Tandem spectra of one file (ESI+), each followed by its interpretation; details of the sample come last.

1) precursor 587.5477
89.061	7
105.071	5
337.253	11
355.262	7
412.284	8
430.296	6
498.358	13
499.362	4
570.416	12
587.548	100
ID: Best ion formula, uncertain: C36H72N2NaO2+. This ion alone may not settle the call. Retention time: 962 s.

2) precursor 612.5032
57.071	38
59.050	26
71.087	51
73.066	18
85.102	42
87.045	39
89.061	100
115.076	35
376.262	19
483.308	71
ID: [M+NH4]+ of C32H66O9; a weak lead is CCCCCCCCCCCCCCCCOCCOCCOCCOCCOCCOCCOCCOCCO or something close to it. Retention time: 963 s.
Candidates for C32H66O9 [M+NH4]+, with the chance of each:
  0.24 CCCCCCCCCCCCCCCCOCCOCCOCCOCCOCCOCCOCCOCCO
  0.08 CCCCCCCCCCCCCCOCC(C)OCC(C)OCCOCCOCCOCCOCCOCCO
  0.03 CCCCCCCCCCCCCCCOCC(C)OCCOCCOCCOCCOCCOCCOCCO
  0.65 none of these
Peak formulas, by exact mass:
  57.071 C4H9+
  59.050 C3H7O+
  71.087 C5H11+
  73.066 C4H9O+
  85.102 C6H13+
  87.045 C4H7O2+
  115.076 C6H11O2+

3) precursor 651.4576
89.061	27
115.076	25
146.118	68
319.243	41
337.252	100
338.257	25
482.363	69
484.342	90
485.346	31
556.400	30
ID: C36H63N2O8+; most likely C36H59NO8 as [M+NH4]+. No structure assigned. Retention time: 964 s.
Peak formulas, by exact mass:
  115.076 C6H11O2+
  146.118 C7H16NO2+
  319.243 C24H31+
  337.252 C24H33O+
  482.363 C28H50O6+•
  484.342 C27H48O7+•
  556.400 C34H54NO5+

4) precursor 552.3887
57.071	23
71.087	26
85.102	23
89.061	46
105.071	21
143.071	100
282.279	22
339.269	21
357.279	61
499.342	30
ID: Best ion formula, uncertain: C31H54NO7+. Retention time: 964 s.
Peak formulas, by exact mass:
  57.071 C4H9+
  71.087 C5H11+
  85.102 C6H13+
  105.071 C8H9+
  282.279 C18H36NO+
  357.279 C24H37O2+
  499.342 C31H47O5+

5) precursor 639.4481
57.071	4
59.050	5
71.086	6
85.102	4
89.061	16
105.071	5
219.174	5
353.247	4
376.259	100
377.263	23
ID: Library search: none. Formula: undetermined. Fragments with one fitting formula: 89.061 C4H9O2+, 71.086 C5H11+. Retention time: 964 s.

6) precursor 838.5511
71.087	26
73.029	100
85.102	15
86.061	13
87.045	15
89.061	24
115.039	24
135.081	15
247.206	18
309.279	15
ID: [M+NH4]+ of C42H76O15; a weak lead is CCCCCCCCCc1ccc(OCCOCCOCCOCCOCCOCCOCCOCCOCCOCCOCCOCCOCC(=O)OC)cc1 or something close to it. Retention time: 966 s.
Candidates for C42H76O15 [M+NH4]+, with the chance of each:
  0.20 CCCCCCCCCc1ccc(OCCOCCOCCOCCOCCOCCOCCOCCOCCOCCOCCOCCOCCC(=O)O)cc1
  0.13 CCCCCCCCCc1ccc(OCCOCCOCCOCCOCCOCCOCCOCCOCCOCCOCCOCCOCCOC=O)cc1 (in silico)
  0.05 CCCCCCCCCc1ccc(OCCOCCOCCOCCOCCOCCOCCOCCOCCOCCOCCOCCOCC(=O)OC)cc1
  0.62 none of these
Peak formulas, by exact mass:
  71.087 C5H11+
  73.029 C3H5O2+
  85.102 C6H13+
  87.045 C4H7O2+
  89.061 C4H9O2+
  115.039 C5H7O3+
  135.081 C9H11O+
  247.206 C17H27O+
  309.279 C20H37O2+

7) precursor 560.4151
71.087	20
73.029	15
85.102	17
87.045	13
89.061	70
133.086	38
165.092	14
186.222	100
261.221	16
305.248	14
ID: Best ion formula, uncertain: C30H58NO8+. Retention time: 966 s.
Peak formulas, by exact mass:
  71.087 C5H11+
  73.029 C3H5O2+
  85.102 C6H13+
  87.045 C4H7O2+
  165.092 C10H13O2+
  186.222 C12H28N+
  261.221 C18H29O+
  305.248 C20H33O2+

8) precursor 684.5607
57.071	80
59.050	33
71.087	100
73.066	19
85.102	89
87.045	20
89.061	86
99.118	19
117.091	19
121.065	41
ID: C36H78NO10+; most likely C36H74O10 as [M+NH4]+. No structure assigned. Class: Organooxygen compounds. Retention time: 966 s.
Candidates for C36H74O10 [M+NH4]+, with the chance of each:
  0.23 CCCCCCCCCCCCOCC(C)OCC(C)OCC(C)OCC(C)OCC(C)OCC(C)OCCOCCOCCO
  0.06 CCCCCCCCCCCCCCCCCCOCCOCCOCCOCCOCCOCCOCCOCCOCCO
  0.04 CCCCCCCCCCCCCCOCC(C)OCC(C)OCC(C)OCC(C)OCCOCCOCCOCCOCCO
  0.67 none of these
Peak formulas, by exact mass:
  57.071 C4H9+
  59.050 C3H7O+
  71.087 C5H11+
  73.066 C4H9O+
  85.102 C6H13+
  87.045 C4H7O2+
  99.118 C7H15+
  117.091 C6H13O2+
  121.065 C8H9O+

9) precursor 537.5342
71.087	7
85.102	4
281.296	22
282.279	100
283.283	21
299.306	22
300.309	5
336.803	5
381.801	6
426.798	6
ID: [M+H]+ of C34H68N2O2; a weak lead is N-[2-(hexadecanoylamino)ethyl]hexadecanamide, CCCCCCCCCCCCCCCC(=O)NCCNC(=O)CCCCCCCCCCCCCCC or something close to it. Retention time: 968 s.
Candidates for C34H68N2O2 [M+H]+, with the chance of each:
  0.64 N-[2-(hexadecanoylamino)ethyl]hexadecanamide, CCCCCCCCCCCCCCCC(=O)NCCNC(=O)CCCCCCCCCCCCCCC
  0.36 none of these
Peak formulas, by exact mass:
  71.087 C5H11+
  85.102 C6H13+
  281.296 C18H37N2+
  282.279 C18H36NO+
  299.306 C18H39N2O+

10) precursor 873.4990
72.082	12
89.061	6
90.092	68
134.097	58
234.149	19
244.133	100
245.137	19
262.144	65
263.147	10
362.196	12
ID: Best ion formula, uncertain: C43H78KO15+. This ion alone may not settle the call. Some main peaks are unassigned, so the spectrum may be mixed. Retention time: 968 s.

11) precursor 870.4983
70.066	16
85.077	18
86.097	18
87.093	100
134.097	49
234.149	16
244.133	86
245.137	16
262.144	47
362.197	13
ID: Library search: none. Formula: undetermined. Fragments with one fitting formula: 134.097 C9H12N+, 87.093 C4H11N2+, 86.097 C5H12N+, 85.077 C4H9N2+, 70.066 C4H8N+. Retention time: 969 s.

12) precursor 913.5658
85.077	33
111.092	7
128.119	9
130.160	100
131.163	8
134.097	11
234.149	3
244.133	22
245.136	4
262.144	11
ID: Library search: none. Formula: undetermined. Fragments with one fitting formula: 134.097 C9H12N+, 130.160 C8H20N+, 111.092 C6H11N2+, 85.077 C4H9N2+. Retention time: 970 s.

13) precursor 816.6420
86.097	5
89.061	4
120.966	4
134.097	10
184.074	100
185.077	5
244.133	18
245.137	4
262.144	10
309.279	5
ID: Probably PC 38:1, C46H90NO8P, as [M+H]+. Retention time: 970 s.
Peak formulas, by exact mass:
  86.097 C5H12N+
  134.097 C9H12N+
  184.074 C5H15NO4P+
  262.144 C15H20NO3+
  309.279 C20H37O2+

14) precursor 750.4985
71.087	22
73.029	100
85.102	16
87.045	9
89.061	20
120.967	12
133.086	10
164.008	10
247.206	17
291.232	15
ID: C38H72NO13+; most likely C38H68O13 as [M+NH4]+. No structure assigned. Retention time: 971 s.
Candidates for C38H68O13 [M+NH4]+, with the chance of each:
  0.13 CCCCCCCCCc1ccc(OCCOCCOCCOCCOCCOCCOCCOCCOCCOCCOCCC(=O)O)cc1
  0.10 CCCCCCCCCc1ccc(OCCOCCOCCOCCOCCOCCOCCOCCOCCOCCOCC(=O)OC)cc1
  0.10 CCCCCCCCCc1ccc(OCCOCCOCCOCCOCCOCCOCCOCCOCCOCCOCCOC=O)cc1 (in silico)
  0.67 none of these
Peak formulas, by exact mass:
  71.087 C5H11+
  73.029 C3H5O2+
  85.102 C6H13+
  87.045 C4H7O2+
  89.061 C4H9O2+
  133.086 C6H13O3+
  247.206 C17H27O+
  291.232 C19H31O2+

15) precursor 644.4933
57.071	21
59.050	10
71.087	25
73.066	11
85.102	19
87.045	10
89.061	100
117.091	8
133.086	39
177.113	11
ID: [M+NH4]+ of C32H66O11; a weak lead is CCCCCCCCCCCCOCCOCCOCCOCCOCCOCCOCCOCCOCCOCCO or something close to it. Retention time: 971 s.
Candidates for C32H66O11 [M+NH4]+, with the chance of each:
  0.53 CCCCCCCCCCCCOCCOCCOCCOCCOCCOCCOCCOCCOCCOCCO
  0.47 none of these
Peak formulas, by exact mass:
  57.071 C4H9+
  59.050 C3H7O+
  71.087 C5H11+
  73.066 C4H9O+
  85.102 C6H13+
  87.045 C4H7O2+
  89.061 C4H9O2+
  117.091 C6H13O2+
  133.086 C6H13O3+
  177.113 C8H17O4+

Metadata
Sample origin: Fusarium fujikuroi
Mass spectrometer: Q Exactive
Material: culture extract
Medium: high-nitrogen ICI medium (60 mM NH4NO3)
Treatment: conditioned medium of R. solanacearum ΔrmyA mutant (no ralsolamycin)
Dataset: Fusarium
MassIVE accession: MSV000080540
